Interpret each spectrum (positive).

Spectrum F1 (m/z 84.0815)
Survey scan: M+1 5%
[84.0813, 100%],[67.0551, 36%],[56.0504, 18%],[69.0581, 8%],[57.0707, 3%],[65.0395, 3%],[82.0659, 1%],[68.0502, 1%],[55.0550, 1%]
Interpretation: Ion C5H10N+, likely [M+H]+ of C5H9N; structure open. Eluted at 765 s. Collision energy 40.
Peak formulas, by exact mass: m/z 56.0504 C3H6N+ loss of C2H4; m/z 57.0707 C4H9+ loss of HCN; m/z 67.0551 C5H7+ loss of NH3; m/z 84.0813 precursor

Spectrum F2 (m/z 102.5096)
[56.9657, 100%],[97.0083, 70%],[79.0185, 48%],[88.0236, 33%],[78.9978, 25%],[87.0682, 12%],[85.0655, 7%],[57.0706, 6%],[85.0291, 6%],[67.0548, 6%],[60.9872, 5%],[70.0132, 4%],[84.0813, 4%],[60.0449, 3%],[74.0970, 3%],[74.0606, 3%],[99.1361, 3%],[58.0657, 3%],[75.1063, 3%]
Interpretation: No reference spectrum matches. No confident formula. The spectrum may be mixed. Eluted at 767 s. Collision energy 40.

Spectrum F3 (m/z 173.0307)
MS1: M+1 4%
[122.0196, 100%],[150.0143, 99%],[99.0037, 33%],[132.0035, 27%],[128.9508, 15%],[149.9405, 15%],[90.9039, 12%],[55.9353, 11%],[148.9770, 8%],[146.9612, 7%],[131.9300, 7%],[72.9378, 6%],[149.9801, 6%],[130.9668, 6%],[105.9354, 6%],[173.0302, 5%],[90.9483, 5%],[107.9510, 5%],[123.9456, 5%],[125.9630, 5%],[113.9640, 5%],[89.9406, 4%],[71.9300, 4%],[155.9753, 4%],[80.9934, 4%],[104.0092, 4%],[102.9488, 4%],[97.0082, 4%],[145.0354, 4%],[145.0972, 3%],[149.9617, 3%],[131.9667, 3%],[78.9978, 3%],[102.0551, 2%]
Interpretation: Reads as inorganic or metal-containing ion. This scan alone may not settle the call. Eluted at 765 s. Collision energy 40.

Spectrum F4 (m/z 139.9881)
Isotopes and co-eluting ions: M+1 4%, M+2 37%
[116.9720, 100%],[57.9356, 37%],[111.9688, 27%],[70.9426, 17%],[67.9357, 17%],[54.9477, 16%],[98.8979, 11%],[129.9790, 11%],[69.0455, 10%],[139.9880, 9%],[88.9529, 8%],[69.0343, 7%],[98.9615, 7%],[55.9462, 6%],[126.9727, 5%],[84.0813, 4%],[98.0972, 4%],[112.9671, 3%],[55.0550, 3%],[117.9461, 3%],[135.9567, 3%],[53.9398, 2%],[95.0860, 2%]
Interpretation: Reads as inorganic or metal-containing ion. Eluted at 767 s. Collision energy 40.

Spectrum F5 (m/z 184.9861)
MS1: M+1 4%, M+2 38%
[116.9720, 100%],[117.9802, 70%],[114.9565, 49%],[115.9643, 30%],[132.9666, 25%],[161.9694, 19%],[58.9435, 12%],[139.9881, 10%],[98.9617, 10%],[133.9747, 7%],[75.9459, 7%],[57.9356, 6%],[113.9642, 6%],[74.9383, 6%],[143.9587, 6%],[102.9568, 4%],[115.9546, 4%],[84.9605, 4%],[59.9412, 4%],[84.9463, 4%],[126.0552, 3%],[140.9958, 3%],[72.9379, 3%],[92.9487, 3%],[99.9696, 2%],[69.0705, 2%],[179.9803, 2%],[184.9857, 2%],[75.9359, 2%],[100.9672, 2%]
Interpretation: Reads as inorganic or metal-containing ion. Eluted at 767 s. Collision energy 40.

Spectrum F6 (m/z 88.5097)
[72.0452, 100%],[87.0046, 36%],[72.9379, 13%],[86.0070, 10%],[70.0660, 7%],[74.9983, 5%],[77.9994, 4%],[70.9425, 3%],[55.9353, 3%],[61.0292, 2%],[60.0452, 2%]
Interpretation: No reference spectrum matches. No confident formula. The spectrum may be mixed. Eluted at 765 s. Collision energy 40.

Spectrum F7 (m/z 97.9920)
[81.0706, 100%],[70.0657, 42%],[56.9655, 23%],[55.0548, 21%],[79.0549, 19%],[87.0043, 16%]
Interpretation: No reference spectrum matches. No confident formula. The spectrum may be mixed. Eluted at 765 s. Collision energy 40.

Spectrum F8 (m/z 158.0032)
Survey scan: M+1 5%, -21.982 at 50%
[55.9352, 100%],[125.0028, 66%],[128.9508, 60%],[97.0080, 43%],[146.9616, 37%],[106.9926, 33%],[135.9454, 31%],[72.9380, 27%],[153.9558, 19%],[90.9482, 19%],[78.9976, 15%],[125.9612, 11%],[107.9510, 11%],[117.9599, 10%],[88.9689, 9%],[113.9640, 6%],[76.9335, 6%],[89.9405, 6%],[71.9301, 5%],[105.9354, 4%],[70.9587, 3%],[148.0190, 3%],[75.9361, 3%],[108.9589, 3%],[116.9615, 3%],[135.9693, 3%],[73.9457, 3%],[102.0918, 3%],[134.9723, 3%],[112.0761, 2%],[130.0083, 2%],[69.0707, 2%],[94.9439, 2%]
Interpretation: Reads as inorganic or metal-containing ion. This scan alone may not settle the call. Eluted at 767 s. Collision energy 40.

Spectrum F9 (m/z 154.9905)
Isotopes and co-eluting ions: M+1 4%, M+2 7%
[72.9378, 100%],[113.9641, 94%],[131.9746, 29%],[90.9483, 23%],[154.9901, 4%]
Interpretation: Reads as inorganic or metal-containing ion. Eluted at 768 s. Collision energy 40.

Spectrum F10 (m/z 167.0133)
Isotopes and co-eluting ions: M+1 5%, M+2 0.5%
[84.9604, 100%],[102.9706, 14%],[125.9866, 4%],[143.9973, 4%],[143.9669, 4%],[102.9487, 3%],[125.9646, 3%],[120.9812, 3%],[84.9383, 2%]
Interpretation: Reads as inorganic or metal-containing ion. Eluted at 767 s. Collision energy 40.

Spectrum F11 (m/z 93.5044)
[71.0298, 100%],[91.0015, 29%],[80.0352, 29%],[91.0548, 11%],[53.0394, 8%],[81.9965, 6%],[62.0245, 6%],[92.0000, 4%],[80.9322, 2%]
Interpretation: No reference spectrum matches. No confident formula. The spectrum may be mixed. Eluted at 768 s. Collision energy 40.

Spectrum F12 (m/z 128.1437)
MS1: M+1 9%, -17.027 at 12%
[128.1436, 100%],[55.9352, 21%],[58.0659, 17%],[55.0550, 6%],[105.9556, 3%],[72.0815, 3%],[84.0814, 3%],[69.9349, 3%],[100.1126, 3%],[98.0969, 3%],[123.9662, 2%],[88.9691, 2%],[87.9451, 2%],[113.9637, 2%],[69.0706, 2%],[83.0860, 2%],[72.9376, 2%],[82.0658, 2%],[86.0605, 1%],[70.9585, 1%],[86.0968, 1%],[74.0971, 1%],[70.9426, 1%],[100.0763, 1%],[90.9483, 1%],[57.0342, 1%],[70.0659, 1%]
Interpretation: Composition C8H18N+; not identified further. This scan alone may not settle the call. Eluted at 768 s. Collision energy 40.
Peak formulas, by exact mass: m/z 55.0550 C4H7+ loss of C4H11N; m/z 58.0659 C3H8N+ loss of C5H10; m/z 69.0706 C5H9+ loss of C3H9N; m/z 72.0815 C4H10N+ loss of C4H8; m/z 74.0971 C4H12N+ loss of C4H6; m/z 83.0860 C6H11+ loss of C2H7N; m/z 84.0814 C5H10N+ loss of C3H8; m/z 86.0968 C5H12N+ loss of C3H6; m/z 98.0969 C6H12N+ loss of C2H6; m/z 100.1126 C6H14N+ loss of C2H4; m/z 128.1436 precursor

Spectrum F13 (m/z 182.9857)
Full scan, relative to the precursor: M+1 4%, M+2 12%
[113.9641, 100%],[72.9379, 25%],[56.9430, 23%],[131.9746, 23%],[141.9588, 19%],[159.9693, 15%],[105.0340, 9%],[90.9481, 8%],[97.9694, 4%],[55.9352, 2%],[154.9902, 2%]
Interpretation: Reads as inorganic or metal-containing ion. Eluted at 767 s. Collision energy 40.

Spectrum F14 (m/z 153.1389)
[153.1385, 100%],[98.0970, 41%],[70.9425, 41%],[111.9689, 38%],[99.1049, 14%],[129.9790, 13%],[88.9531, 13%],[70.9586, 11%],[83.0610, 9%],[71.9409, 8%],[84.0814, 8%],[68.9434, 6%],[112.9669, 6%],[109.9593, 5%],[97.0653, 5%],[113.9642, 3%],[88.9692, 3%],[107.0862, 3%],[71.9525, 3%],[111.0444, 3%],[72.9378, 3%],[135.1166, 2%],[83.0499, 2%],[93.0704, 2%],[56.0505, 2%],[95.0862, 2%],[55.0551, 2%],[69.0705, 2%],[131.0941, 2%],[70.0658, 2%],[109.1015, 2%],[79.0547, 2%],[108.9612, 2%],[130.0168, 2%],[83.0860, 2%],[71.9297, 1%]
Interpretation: Composition C9H17N2+; not identified further. This scan alone may not settle the call. The spectrum may be mixed. Eluted at 766 s. Collision energy 40.

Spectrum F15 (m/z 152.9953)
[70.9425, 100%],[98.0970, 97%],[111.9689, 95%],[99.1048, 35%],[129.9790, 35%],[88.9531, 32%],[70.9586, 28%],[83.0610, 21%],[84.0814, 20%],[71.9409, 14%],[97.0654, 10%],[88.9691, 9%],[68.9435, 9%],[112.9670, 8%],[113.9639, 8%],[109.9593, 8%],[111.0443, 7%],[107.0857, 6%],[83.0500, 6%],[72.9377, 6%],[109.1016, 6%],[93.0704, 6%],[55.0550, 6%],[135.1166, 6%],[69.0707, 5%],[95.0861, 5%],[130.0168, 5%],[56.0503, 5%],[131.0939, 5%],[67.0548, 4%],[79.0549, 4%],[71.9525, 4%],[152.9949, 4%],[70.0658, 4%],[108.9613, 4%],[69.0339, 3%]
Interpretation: Reads as inorganic or metal-containing ion. This scan alone may not settle the call. The spectrum may be mixed. Eluted at 767 s. Collision energy 40.

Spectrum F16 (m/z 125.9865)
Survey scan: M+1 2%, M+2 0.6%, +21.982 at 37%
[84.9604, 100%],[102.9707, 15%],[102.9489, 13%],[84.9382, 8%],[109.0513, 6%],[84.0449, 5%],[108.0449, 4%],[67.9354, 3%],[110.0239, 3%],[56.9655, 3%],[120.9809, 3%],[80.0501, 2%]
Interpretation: Reads as calcium adduct ion (CaC3H4NO2+). Eluted at 768 s. Collision energy 40.

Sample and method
Sample origin: Mus musculus
MS platform: ABI Sciex 5600 TripleTOF
Run details: treatment: ovariectomy plus saline injection; material: Feces; sample source: feces; chromatography: Reversed phase; ACQUITY UPLC BEH C18 (100 x 2.1mm,1.7um)
Study: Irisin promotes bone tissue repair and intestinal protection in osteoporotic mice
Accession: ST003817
